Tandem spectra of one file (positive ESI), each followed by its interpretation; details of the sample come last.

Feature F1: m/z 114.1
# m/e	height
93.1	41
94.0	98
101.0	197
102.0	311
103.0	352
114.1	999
Best ion formula, uncertain: C6H12NO+. RT 3.1 min.

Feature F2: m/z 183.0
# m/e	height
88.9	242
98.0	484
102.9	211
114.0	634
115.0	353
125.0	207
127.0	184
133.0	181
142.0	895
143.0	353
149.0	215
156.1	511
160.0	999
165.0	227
Likely inorganic or metal-containing ion. RT 1.0 min.

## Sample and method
Organism: Montipora flabellata
MS platform: maXis
Method: positive mode LC-MS, maXis
Data set: Waiopae Positive LCMS profile
MassIVE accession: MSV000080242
